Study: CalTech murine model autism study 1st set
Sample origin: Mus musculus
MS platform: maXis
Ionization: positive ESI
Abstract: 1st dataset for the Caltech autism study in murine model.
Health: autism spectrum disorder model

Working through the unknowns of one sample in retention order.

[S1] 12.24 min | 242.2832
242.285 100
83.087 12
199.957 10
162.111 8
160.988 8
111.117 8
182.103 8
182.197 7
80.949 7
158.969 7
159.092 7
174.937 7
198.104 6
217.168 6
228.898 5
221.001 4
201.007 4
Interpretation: Tentative composition C16H36N+.

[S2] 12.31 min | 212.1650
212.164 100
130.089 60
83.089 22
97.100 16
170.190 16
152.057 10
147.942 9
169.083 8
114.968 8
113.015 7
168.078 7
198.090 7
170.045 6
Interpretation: The ion is C12H22NO2+. This scan alone may not settle the call.

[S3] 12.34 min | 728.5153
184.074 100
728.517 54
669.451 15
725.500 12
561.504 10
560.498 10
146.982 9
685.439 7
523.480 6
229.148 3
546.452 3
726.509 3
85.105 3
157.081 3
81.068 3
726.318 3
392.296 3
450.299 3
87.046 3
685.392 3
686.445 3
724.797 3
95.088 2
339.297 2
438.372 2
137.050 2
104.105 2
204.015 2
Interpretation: Tentatively the lipid PC 32:3 (C40H74NO8P, [M+H]+). This scan alone may not settle the call.
Peak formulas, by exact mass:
  728.517: precursor
  669.451: C37H66O8P+ (loss of C3H9N)

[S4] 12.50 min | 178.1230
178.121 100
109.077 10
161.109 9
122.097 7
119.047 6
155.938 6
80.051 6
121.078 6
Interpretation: The ion is C11H16NO+. This scan alone may not settle the call.

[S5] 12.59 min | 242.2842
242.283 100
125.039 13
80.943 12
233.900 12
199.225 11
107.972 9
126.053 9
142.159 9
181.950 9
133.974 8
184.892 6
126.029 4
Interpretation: The ion is C16H36N+.

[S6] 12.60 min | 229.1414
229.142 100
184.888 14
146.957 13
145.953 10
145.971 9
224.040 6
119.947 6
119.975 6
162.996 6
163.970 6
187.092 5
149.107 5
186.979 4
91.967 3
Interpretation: Tentative composition C12H21O4+. This scan alone may not settle the call.

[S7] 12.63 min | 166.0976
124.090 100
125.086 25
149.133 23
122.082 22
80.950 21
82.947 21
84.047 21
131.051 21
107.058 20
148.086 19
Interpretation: Tentative composition C8H12N3O+. This scan alone may not settle the call.

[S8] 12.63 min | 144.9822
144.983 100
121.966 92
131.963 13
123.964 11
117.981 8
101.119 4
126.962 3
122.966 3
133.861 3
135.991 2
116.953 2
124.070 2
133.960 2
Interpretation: Reads as inorganic or metal-containing ion.

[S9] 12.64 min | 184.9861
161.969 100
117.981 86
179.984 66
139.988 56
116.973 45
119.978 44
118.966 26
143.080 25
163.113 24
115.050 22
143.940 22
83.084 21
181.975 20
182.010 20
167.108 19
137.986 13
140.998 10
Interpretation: Reads as inorganic or metal-containing ion. This scan alone may not settle the call.

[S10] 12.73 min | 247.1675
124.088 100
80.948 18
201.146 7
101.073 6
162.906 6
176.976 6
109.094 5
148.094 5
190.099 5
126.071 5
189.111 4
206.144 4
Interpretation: Tentative composition C12H19N6+.
Peak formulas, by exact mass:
  124.088: C6H10N3+

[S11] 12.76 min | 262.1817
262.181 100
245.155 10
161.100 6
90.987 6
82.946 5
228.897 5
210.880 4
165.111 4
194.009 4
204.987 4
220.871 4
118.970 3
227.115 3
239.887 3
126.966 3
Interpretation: Tentative composition C16H24NO2+. This scan alone may not settle the call.

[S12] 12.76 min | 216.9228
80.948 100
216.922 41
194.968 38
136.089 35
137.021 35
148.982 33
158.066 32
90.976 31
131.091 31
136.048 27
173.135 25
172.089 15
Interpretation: Probably not a sample metabolite as such: salt cluster ion, C2O2ClF3Na3+. This scan alone may not settle the call.

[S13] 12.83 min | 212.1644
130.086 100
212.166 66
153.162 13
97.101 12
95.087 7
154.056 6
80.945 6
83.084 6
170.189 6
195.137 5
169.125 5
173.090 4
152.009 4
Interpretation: Tentative formulas, best first: C12H22NO2+ (score 0.57, explains 42%). If C12H22NO2+: fragment formulas: 195.137 C12H19O2+, 130.086 C6H12NO2+, 97.101 C7H13+.

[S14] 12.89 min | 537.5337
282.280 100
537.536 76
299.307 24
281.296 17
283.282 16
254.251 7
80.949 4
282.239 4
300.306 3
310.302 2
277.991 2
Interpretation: Likely formula C34H68N2O2 ([M+H]+, ion C34H69N2O2+). This scan alone may not settle the call.
Peak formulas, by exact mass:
  537.536: precursor
  282.280: C18H36NO+
  281.296: C18H37N2+
Candidates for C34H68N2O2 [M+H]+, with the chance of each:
  N-[2-(hexadecanoylamino)ethyl]hexadecanamide, CCCCCCCCCCCCCCCC(=O)NCCNC(=O)CCCCCCCCCCCCCCC, p=0.27
  2-hexyl-N-[2-(2-hexyldecanoylamino)ethyl]decanamide, CCCCCCCCC(CCCCCC)C(=O)NCCNC(=O)C(CCCCCC)CCCCCCCC, p=0.03
  other, p=0.70

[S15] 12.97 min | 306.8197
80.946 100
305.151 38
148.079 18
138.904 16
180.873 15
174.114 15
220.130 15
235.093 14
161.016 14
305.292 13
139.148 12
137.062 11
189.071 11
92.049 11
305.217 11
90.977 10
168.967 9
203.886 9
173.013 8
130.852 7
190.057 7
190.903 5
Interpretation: Reads as inorganic or metal-containing ion. This scan alone may not settle the call.

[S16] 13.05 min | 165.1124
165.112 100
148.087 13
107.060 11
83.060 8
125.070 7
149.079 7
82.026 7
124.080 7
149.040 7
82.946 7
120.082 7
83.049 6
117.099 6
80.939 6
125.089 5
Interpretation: Tentative composition C8H13N4+. This scan alone may not settle the call.

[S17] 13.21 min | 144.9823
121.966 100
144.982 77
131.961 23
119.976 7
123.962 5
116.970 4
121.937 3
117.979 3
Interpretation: Reads as inorganic or metal-containing ion.

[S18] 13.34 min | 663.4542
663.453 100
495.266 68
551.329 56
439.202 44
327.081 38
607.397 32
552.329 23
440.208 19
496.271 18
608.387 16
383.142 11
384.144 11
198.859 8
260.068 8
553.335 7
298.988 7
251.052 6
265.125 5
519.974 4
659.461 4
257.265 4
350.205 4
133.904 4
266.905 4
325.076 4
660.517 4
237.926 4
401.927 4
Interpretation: Tentatively Tris(2,4-di-tert-butylphenyl)phosphate, CC(C)(C)c1ccc(OP(=O)(Oc2ccc(C(C)(C)C)cc2C(C)(C)C)Oc2ccc(C(C)(C)C)cc2C(C)(C)C)c(C(C)(C)C)c1 or a related isomer (C42H63O4P, [M+H]+). Likely class: Organic phosphoric acids and derivatives.
Peak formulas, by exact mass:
  663.453: precursor
  551.329: C34H48O4P+
  495.266: C30H40O4P+
  439.202: C26H32O4P+
Candidates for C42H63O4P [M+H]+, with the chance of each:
  Tris(2,4-di-tert-butylphenyl)phosphate, CC(C)(C)c1ccc(OP(=O)(Oc2ccc(C(C)(C)C)cc2C(C)(C)C)Oc2ccc(C(C)(C)C)cc2C(C)(C)C)c(C(C)(C)C)c1, p=0.43
  other, p=0.57

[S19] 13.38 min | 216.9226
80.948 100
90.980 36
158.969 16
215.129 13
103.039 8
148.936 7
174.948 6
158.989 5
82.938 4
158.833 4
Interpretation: Probably not a sample metabolite as such: salt cluster ion, C2H2O4ClNa4+.
